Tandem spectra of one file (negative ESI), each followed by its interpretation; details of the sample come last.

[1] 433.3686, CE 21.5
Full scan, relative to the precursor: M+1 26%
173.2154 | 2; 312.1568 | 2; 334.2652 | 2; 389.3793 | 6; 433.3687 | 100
Ion formula C28H49O3-; adduct and structure open. RT = 22.6 min

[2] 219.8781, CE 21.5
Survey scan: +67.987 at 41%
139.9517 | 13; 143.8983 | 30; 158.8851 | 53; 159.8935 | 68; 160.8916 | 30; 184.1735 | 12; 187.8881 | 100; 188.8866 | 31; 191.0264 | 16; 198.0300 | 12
Reads as inorganic or metal-containing ion. (p = 0.80). RT = 22.6 min

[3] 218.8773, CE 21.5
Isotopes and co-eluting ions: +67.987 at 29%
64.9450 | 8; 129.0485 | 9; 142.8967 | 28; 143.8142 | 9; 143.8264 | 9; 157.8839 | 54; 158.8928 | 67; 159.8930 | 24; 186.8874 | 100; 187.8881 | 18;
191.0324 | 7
Reads as inorganic or metal-containing ion. (p = 0.80). RT = 22.7 min

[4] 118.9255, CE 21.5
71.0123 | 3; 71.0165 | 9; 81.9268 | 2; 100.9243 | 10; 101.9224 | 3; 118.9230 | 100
Reads as inorganic or metal-containing ion. A better scan would help confirm this. (p = 0.78) The spectrum may be mixed. RT = 22.6 min

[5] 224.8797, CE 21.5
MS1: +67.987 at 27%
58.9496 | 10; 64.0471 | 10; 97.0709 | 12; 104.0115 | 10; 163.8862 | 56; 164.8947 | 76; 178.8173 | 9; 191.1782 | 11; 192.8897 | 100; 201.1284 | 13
Reads as inorganic or metal-containing ion. (p = 0.80). RT = 22.6 min

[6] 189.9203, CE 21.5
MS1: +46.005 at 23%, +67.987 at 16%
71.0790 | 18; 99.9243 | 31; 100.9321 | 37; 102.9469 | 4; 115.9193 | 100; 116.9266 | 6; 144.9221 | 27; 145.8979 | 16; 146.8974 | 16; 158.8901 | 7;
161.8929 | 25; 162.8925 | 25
Reads as inorganic or metal-containing ion. (p = 0.80). RT = 22.7 min

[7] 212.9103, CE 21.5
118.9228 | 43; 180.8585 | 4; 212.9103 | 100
Reads as inorganic or metal-containing ion. (p = 0.80). RT = 22.7 min

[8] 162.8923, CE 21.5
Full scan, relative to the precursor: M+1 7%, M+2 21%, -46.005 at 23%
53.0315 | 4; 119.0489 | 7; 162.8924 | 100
Reads as inorganic or metal-containing ion. A better scan would help confirm this. (p = 0.78). RT = 22.6 min

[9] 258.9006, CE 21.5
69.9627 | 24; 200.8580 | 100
Reads as inorganic or metal-containing ion. A better scan would help confirm this. (p = 0.78). RT = 22.6 min

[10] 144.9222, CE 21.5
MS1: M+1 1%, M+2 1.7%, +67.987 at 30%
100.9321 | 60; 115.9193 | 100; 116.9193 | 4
Reads as inorganic or metal-containing ion. (p = 0.80). RT = 22.7 min

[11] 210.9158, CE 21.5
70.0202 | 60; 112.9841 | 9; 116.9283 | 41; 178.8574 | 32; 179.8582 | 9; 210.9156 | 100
Reads as inorganic or metal-containing ion. (p = 0.80). RT = 22.6 min

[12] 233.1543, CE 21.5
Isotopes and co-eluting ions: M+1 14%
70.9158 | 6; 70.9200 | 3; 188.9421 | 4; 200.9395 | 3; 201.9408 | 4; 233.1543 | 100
Reads as inorganic or metal-containing ion. A better scan would help confirm this. (p = 0.78). RT = 22.6 min

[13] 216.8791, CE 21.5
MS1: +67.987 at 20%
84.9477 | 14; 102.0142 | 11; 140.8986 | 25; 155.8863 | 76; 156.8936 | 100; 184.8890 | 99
Reads as inorganic or metal-containing ion. (p = 0.80). RT = 22.6 min

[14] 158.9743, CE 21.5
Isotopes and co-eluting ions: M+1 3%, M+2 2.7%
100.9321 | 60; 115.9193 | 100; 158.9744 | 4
Reads as inorganic or metal-containing ion. (p = 0.80). RT = 22.6 min

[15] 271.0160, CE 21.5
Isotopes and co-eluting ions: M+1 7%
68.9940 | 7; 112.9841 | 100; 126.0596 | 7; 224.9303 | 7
Reads as inorganic or metal-containing ion. (p = 0.65). RT = 22.6 min

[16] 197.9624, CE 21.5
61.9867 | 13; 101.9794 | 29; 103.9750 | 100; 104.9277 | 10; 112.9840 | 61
Reads as inorganic or metal-containing ion. (p = 0.80). RT = 22.6 min

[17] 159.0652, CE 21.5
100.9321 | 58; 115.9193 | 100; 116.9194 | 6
Reads as inorganic or metal-containing ion. (p = 0.80) The spectrum may be mixed. RT = 22.7 min

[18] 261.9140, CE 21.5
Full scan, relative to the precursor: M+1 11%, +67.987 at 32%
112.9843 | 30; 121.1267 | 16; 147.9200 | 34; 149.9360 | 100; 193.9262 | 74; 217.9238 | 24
Reads as inorganic or metal-containing ion. (p = 0.80). RT = 22.7 min

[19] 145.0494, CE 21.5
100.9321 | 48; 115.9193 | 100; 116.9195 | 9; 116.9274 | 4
Reads as inorganic or metal-containing ion. (p = 0.80) The spectrum may be mixed. RT = 22.7 min

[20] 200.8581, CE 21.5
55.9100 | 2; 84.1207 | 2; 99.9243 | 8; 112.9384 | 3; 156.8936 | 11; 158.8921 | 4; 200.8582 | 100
Reads as inorganic or metal-containing ion. (p = 0.80). RT = 22.6 min

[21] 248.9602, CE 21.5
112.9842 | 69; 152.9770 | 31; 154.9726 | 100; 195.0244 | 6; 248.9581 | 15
Reads as inorganic or metal-containing ion. (p = 0.80). RT = 22.8 min

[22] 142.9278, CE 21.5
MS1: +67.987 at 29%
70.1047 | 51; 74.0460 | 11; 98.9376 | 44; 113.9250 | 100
Reads as inorganic or metal-containing ion. A better scan would help confirm this. (p = 0.78). RT = 22.8 min

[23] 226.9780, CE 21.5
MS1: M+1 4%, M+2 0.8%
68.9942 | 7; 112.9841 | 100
Reads as inorganic or metal-containing ion. A better scan would help confirm this. (p = 0.78). RT = 22.7 min

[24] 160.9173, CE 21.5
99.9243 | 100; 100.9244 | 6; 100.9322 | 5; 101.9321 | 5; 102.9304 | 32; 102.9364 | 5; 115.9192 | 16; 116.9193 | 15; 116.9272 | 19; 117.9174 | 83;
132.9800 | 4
Reads as inorganic or metal-containing ion. (p = 0.80) The spectrum may be mixed. RT = 22.6 min

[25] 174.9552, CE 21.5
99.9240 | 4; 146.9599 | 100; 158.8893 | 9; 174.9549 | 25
Reads as inorganic or metal-containing ion. A better scan would help confirm this. (p = 0.78). RT = 22.7 min

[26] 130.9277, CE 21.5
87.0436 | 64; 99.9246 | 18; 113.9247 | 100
Reads as inorganic or metal-containing ion. (p = 0.80) The spectrum may be mixed. RT = 22.6 min

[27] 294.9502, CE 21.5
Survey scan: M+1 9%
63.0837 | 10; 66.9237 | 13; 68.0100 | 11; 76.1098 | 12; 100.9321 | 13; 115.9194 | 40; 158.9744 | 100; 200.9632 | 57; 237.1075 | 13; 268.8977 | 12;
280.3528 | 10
Reads as inorganic or metal-containing ion. (p = 0.80). RT = 22.6 min

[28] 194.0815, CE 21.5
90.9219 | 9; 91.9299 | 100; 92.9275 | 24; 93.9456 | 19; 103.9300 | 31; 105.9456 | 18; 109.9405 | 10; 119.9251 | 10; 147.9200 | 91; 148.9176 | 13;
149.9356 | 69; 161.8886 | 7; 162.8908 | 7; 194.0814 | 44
Reads as inorganic or metal-containing ion. (p = 0.80) The spectrum may be mixed. RT = 22.7 min

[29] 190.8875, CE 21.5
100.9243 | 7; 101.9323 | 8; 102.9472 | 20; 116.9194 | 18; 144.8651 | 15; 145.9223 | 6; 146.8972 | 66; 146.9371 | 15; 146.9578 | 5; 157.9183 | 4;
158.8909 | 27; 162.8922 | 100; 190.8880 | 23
Reads as inorganic or metal-containing ion. (p = 0.80) The spectrum may be mixed. RT = 22.7 min

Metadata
Sample origin: Solanum lycopersicum
Mass spectrometer: Thermo Q Exactive Plus Orbitrap
Sample: extract: isopropanol/chloroform/methanol lipid extraction; treatment: hypoxia (48 h waterlogging); material: roots; method: C30 reversed phase, negative mode; strain: Moneymaker
Project: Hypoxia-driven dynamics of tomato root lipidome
